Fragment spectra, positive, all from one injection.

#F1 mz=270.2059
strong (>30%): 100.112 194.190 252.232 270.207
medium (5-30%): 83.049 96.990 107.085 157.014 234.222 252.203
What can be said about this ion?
Tentative composition C15H28NO3+. This ion alone may not settle the call. Estimated probability 0.88. The spectrum may be mixed. Retention 1.0 min. Energy setting: 30.
Annotated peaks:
- m/z 83.049 C5H7O+ (C10H21NO2 lost)
- m/z 107.085 C8H11+ (C7H17NO3 lost)
- m/z 194.190 C13H24N+ (C2H4O3 lost)
- m/z 270.207 C15H28NO3+ (precursor)

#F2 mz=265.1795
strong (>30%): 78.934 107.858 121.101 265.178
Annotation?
Tentative composition C16H25O3+. The spectrum may be mixed. Retention 1.0 min. Energy setting: 30.

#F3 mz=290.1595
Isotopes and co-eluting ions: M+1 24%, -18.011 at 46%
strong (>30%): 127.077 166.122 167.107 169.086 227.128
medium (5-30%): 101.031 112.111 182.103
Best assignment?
The ion is C13H24NO6+. A better scan would help confirm this. Estimated probability 0.95. Retention 1.0 min. Energy setting: 30.
Annotated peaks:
- m/z 166.122 C10H16NO+ (C3H8O5 lost)
- m/z 167.107 C10H15O2+ (C3H9NO4 lost)
- m/z 169.086 C9H13O3+ (C4H11NO3 lost)
- m/z 182.103 C6H16NO5+ (C7H8O lost)
- m/z 227.128 C12H19O4+ (CH5NO2 lost)

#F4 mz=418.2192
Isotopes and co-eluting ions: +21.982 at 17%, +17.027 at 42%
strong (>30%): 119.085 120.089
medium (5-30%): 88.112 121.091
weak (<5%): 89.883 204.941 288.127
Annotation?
By mass alone: 119.085 C9H11+, 88.112 C5H14N+. Retention 1.0 min. Energy setting: 30.

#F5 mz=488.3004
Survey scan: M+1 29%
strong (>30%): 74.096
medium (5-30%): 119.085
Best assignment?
Tentative composition C28H42NO6+. A better scan would help confirm this. Estimated probability 0.79. Retention 1.0 min. Energy setting: 30.
Annotated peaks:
- m/z 74.096 C4H12N+
- m/z 119.085 C9H11+

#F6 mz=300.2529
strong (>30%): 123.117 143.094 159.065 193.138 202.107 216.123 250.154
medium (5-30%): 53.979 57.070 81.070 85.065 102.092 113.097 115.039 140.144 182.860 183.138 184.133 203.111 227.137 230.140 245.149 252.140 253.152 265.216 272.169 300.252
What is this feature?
Tentative composition C17H34NO3+. A better scan would help confirm this. Much of the strong signal is not assigned to this ion. The spectrum may be mixed. Retention 1.0 min. Energy setting: 30.

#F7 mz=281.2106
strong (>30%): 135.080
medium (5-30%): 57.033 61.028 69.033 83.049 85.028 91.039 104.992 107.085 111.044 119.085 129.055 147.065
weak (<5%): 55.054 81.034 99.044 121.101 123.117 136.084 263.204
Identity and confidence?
Tentative composition C17H29O3+. Estimated probability 0.74. The spectrum may be mixed. Retention 1.0 min. Energy setting: 30.
Chance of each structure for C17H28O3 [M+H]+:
- Dihydropanaxacol, CCCCCCCC(O)C(O)CC#CC#CC(O)CC (0.12)
- other (0.88)
Annotated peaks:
- m/z 57.033 C3H5O+
- m/z 61.028 C2H5O2+
- m/z 69.033 C4H5O+
- m/z 83.049 C5H7O+ (C12H22O2 lost)
- m/z 85.028 C4H5O2+ (C13H24O lost)
- m/z 91.039 C3H7O3+ (C14H22 lost)
- m/z 107.085 C8H11+ (C9H18O3 lost)
- m/z 111.044 C6H7O2+ (C11H22O lost)
- m/z 119.085 C9H11+ (C8H18O3 lost)
- m/z 129.055 C6H9O3+ (C11H20 lost)
- m/z 135.080 C9H11O+ (C8H18O2 lost)

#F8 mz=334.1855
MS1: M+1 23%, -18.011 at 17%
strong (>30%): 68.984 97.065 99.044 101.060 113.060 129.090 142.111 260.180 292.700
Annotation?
The ion is C15H28NO7+. A better scan would help confirm this. Estimated probability 0.92. Retention 1.0 min. Energy setting: 30.
Annotated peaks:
- m/z 97.065 C6H9O+
- m/z 99.044 C5H7O2+
- m/z 101.060 C5H9O2+
- m/z 113.060 C6H9O2+
- m/z 129.090 C7H13O2+

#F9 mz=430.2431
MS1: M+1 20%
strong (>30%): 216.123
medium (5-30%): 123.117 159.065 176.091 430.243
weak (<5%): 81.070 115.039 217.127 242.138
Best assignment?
Likely COC(=O)CCC(=O)OCCN1C(C)(C)CC(OC(=O)CCC(=O)OC)CC1(C)C (C21H35NO8, [M+H]+). Likely class: Carboxylic acids and derivatives. Estimated probability 0.78. Retention 1.0 min. Energy setting: 30.
Chance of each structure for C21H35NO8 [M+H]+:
- COC(=O)CCC(=O)OCCN1C(C)(C)CC(OC(=O)CCC(=O)OC)CC1(C)C (0.78)
- other (0.22)
Annotated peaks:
- m/z 115.039 C5H7O3+ (*C(=O)CCC(=O)OC)
- m/z 123.117 C9H15+
- m/z 159.065 C7H11O4+ (*CCOC(=O)CCC(=O)OC)
- m/z 176.091 C7H14NO4+
- m/z 216.123 C10H18NO4+
- m/z 242.138 C12H20NO4+ (C9H16O4 lost)
- m/z 430.243 C21H36NO8+ (precursor)

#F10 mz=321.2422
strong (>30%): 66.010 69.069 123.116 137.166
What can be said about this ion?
Likely formula C20H32O3 ([M+H]+, ion C20H33O3+). Estimated probability 0.73. Retention 1.0 min. Energy setting: 30.
Chance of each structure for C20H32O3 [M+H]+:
- CC1CCC(C(C)(C)OC(=O)C2CC3CC2C(C)C3C)C(=O)C1 (0.15)
- CCC(C)(OC(=O)C1CC2CC1C(C)C2C)C1CCC(=O)CC1 (0.05)
- other (0.80)
Annotated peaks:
- m/z 66.010 C4H2O+•
- m/z 69.069 C5H9+
- m/z 123.116 C9H15+ (C11H18O3 lost)

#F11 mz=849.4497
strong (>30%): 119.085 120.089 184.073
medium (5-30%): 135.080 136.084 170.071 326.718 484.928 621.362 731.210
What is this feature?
By mass alone: 170.071 C10H8N3+, 135.080 C9H11O+, 119.085 C9H11+. Retention 1.0 min. Energy setting: 30.

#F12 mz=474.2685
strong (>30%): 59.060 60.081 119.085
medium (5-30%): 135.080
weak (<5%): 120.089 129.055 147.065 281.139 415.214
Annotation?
By mass alone: 135.080 C9H11O+, 119.085 C9H11+, 60.081 C3H10N+, 59.060 C2H7N2+. The spectrum may be mixed. Retention 1.0 min. Energy setting: 30.

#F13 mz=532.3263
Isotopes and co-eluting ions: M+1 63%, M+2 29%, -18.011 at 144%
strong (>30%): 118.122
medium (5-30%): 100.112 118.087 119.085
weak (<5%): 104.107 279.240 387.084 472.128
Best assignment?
Tentative composition C30H46NO7+. This ion alone may not settle the call. Estimated probability 0.69. Retention 1.0 min. Energy setting: 30.
Annotated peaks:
- m/z 100.112 C6H14N+
- m/z 118.087 C5H12NO2+
- m/z 118.122 C6H16NO+
- m/z 119.085 C9H11+

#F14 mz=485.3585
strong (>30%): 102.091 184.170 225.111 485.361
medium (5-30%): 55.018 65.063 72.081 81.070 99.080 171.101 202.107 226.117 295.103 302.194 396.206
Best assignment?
By mass alone: 171.101 C9H15O3+, 102.091 C5H12NO+, 99.080 C6H11O+, 81.070 C6H9+, 72.081 C4H10N+, 55.018 C3H3O+. The spectrum may be mixed. Retention 1.0 min. Energy setting: 30.

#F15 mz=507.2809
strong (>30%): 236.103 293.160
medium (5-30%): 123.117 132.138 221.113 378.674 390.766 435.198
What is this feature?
Candidate ion formulas, none certain: C25H39N4O7+ (score 0.24, explains 77%). By mass alone: 132.138 C7H18NO+, 123.117 C9H15+. Retention 1.0 min. Energy setting: 30.

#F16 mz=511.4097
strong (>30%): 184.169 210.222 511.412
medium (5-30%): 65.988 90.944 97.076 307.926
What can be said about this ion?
By mass alone: 97.076 C5H9N2+. Retention 1.0 min. Energy setting: 30.

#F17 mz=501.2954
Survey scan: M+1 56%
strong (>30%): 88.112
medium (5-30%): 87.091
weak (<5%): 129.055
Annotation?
Candidate ion formulas, none certain: C28H41N2O6+ (score 0.56, explains 70%). Assuming C28H41N2O6+: main product ions: 88.112 C5H14N+, 87.091 C4H11N2+. Retention 1.0 min. Energy setting: 30.

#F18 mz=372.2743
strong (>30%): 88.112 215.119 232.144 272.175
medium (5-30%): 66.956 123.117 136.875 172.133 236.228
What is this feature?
Tentative composition C20H38NO5+. A better scan would help confirm this. The spectrum may be mixed. Retention 1.0 min. Energy setting: 30.

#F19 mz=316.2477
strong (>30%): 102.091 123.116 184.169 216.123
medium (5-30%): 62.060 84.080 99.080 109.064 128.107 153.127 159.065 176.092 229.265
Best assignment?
Tentative composition C17H34NO4+. Estimated probability 0.55. The spectrum may be mixed. Retention 1.0 min. Energy setting: 30.
Annotated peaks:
- m/z 62.060 C2H8NO+
- m/z 84.080 C5H10N+
- m/z 99.080 C6H11O+
- m/z 102.091 C5H12NO+
- m/z 109.064 C7H9O+
- m/z 123.116 C9H15+ (C8H19NO4 lost)
- m/z 128.107 C7H14NO+ (C10H20O3 lost)
- m/z 153.127 C10H17O+ (C7H17NO3 lost)
- m/z 159.065 C7H11O4+ (C10H23N lost)
- m/z 176.092 C7H14NO4+ (C10H20 lost)
- m/z 184.169 C11H22NO+ (C6H12O3 lost)
- m/z 216.123 C10H18NO4+ (C7H16 lost)

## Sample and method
Source: Caenorhabditis elegans
MS platform: Thermo Orbitrap ID-X Tribrid
Medium: NGM plates with OP50, 51 mM NaCl
Time: day 1 adult
Material: whole worms (day 1 adults)
Method: positive mode lipidomics, C18
Genotype: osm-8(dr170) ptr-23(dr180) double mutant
Sample metadata: sample source: C.Elegans tissue
Project: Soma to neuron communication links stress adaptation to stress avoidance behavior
